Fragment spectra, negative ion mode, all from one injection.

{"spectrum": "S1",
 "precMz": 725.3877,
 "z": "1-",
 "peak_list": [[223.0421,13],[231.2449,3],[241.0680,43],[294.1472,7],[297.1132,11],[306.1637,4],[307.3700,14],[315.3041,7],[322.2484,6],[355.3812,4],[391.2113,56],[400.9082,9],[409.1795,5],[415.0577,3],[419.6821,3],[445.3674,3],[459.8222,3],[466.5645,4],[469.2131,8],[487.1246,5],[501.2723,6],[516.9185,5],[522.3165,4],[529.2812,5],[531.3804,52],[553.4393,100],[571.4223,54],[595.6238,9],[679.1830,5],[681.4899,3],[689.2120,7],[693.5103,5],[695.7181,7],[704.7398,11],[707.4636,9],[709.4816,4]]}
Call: Ranked ion formulas (unconfirmed): C36H57N2O13- (score 0.12, explains 65%). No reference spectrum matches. RT = 80.8 min Energy setting: 35.

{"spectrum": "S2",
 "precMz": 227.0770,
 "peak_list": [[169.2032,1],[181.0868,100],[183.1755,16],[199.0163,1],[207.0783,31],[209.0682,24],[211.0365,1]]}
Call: Ion formula probably C7H15O8-. Some main peaks are unassigned, so the spectrum may be mixed. RT = 80.9 min Energy setting: 35.

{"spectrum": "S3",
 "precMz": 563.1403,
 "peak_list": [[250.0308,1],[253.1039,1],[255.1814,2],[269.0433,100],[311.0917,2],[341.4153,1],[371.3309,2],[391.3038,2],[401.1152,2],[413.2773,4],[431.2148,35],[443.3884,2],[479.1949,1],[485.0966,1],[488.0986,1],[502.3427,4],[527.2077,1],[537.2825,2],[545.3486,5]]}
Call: C26H27O14-; most likely C26H28O14 as [M-H]-. No structure assigned. The spectrum may be mixed. RT = 81.0 min Energy setting: 35.

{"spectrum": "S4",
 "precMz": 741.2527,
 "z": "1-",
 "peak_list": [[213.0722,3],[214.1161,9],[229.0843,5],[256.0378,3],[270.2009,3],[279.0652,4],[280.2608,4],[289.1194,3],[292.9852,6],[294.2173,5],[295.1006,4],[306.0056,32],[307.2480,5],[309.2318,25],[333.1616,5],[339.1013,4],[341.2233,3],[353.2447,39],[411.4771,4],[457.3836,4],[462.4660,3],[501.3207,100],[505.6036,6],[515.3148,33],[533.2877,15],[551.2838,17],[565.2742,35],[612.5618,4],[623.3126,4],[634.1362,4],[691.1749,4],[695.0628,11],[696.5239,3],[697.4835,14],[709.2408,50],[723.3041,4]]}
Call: Ion formula probably C38H41N6O6S2-. This scan alone may not settle the call. RT = 81.1 min Energy setting: 35.

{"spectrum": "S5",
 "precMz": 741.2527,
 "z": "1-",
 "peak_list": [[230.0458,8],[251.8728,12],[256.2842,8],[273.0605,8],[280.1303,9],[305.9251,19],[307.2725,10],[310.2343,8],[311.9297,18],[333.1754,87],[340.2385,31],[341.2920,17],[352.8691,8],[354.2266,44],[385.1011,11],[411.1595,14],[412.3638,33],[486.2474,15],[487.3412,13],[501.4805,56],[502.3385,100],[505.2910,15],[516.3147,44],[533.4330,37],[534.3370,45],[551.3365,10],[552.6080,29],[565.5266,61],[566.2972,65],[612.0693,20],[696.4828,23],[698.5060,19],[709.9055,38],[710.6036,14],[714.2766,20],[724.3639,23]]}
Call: Ion formula probably C38H41N6O6S2-. This scan alone may not settle the call. Some main peaks are unassigned, so the spectrum may be mixed. RT = 81.2 min Energy setting: 35.

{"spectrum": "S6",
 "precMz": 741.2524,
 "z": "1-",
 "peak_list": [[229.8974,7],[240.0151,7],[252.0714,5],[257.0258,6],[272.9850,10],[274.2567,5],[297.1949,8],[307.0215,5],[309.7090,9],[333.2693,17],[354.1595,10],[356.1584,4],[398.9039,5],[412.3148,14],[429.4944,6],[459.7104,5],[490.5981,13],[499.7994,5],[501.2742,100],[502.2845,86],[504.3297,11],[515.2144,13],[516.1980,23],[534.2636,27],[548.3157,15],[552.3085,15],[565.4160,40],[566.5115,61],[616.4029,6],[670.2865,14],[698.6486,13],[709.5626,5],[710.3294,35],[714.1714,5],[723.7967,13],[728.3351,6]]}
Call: [M-H]- of C38H42N6O6S2; best candidate, uncertain: CN(CCCn1nnc2cc(CNCC(O)c3ccc(O)c4[nH]c(=O)ccc34)ccc21)C1CCC(OC(=O)C(O)(c2cccs2)c2cccs2)CC1. This scan alone may not settle the call. (p = 0.66). RT = 81.2 min Energy setting: 35.
Peak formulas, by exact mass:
548.3157: C35H40N4O2-•
354.1595: C15H24N5O3S-
240.0151: C10H10NO2S2-
Candidates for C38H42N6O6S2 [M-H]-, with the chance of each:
CN(CCCn1nnc2cc(CNCC(O)c3ccc(O)c4[nH]c(=O)ccc34)ccc21)C1CCC(OC(=O)C(O)(c2cccs2)c2cccs2)CC1 0.66
not listed 0.34

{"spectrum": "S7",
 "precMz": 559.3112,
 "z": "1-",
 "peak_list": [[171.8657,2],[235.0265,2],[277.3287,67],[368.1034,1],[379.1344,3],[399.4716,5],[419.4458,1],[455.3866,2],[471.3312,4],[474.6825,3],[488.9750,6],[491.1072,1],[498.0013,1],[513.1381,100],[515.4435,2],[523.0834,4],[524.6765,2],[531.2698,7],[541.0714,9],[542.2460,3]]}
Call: Ion formula probably C28H47O11-. This scan alone may not settle the call. Some main peaks are unassigned, so the spectrum may be mixed. RT = 81.5 min Energy setting: 35.

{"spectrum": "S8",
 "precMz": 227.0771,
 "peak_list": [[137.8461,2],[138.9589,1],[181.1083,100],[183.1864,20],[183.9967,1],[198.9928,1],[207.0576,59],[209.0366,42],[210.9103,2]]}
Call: Ion formula probably C7H15O8-. Another ion of the same compound would help confirm this. Some main peaks are unassigned, so the spectrum may be mixed. The spectrum may be mixed. RT = 81.5 min Energy setting: 35.

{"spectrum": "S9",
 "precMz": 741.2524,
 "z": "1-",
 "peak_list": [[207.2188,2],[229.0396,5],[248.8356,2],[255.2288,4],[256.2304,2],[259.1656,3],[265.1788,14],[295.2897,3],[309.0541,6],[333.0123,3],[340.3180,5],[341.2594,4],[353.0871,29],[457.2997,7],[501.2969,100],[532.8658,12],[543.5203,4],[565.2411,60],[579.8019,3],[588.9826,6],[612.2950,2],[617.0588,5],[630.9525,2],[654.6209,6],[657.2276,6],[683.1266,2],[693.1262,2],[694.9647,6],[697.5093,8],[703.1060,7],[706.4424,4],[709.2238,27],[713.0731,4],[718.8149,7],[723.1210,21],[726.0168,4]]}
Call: Ranked ion formulas (unconfirmed): C37H45N2O10S2- (score 0.12, explains 61%). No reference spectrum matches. RT = 81.9 min Energy setting: 35.

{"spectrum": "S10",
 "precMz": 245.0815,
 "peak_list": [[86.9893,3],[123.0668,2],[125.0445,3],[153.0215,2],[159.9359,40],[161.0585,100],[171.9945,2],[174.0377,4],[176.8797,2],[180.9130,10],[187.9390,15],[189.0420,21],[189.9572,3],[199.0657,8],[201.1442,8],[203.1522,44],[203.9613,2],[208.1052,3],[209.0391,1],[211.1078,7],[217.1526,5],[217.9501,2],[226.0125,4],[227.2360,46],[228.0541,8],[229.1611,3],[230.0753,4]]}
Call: Ion formula probably C14H13O4-. Some main peaks are unassigned, so the spectrum may be mixed. RT = 82.1 min Energy setting: 35.

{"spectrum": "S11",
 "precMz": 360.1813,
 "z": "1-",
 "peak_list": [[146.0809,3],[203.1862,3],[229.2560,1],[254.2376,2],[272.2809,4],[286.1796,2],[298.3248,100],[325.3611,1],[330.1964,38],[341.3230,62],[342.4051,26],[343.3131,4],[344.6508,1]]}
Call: Ion formula probably C20H26NO5-. This scan alone may not settle the call. Some main peaks are unassigned, so the spectrum may be mixed. RT = 82.2 min Energy setting: 35.

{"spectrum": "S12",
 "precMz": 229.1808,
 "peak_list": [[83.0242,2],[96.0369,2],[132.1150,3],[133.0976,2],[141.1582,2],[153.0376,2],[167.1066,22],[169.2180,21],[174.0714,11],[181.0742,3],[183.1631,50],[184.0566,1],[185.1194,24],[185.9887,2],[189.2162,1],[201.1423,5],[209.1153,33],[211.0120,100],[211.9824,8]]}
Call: Ion formula probably C13H25O3-. Some main peaks are unassigned, so the spectrum may be mixed. RT = 82.3 min Energy setting: 35.

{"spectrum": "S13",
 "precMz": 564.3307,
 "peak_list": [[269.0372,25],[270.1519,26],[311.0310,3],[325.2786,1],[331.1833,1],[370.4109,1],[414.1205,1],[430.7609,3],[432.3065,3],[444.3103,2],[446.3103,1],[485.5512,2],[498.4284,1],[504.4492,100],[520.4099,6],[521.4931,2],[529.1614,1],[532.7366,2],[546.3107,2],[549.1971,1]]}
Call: Ion formula probably C27H51NO9P-. This scan alone may not settle the call. Some main peaks are unassigned, so the spectrum may be mixed. The spectrum may be mixed. RT = 82.4 min Energy setting: 35.

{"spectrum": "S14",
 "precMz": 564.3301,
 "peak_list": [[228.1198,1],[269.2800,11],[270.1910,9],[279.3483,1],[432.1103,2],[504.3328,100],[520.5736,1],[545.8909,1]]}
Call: Ion formula probably C27H51NO9P-. This scan alone may not settle the call. RT = 82.4 min Energy setting: 35.

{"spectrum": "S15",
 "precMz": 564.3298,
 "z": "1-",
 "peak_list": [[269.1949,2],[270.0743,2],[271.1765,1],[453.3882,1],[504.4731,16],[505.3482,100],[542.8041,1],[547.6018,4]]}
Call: Ion formula probably C27H51NO9P-. This scan alone may not settle the call. Some main peaks are unassigned, so the spectrum may be mixed. RT = 82.4 min Energy setting: 35.

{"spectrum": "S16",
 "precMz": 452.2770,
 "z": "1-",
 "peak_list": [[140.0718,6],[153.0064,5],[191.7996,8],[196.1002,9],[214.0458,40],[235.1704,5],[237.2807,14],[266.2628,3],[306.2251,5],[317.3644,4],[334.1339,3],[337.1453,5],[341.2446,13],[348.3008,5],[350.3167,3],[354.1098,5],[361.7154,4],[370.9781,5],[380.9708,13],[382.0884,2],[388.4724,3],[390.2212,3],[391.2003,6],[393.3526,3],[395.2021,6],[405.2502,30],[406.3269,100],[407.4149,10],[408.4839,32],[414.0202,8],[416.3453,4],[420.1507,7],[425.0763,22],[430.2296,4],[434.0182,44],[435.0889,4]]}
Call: Ion formula probably C21H43NO7P-. This scan alone may not settle the call. Some main peaks are unassigned, so the spectrum may be mixed. RT = 82.5 min Energy setting: 35.

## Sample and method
Listed for the study as a whole: Petroselinum crispum, blank sample
Acquired on: LTQ-FT (Thermo Fisher Scientific)
This injection: organism: Petroselinum crispum; treatment: cultivation shelf grown; cultivar: Paramount; tissue: root
Title: LC-MS analysis of parsley
Accession: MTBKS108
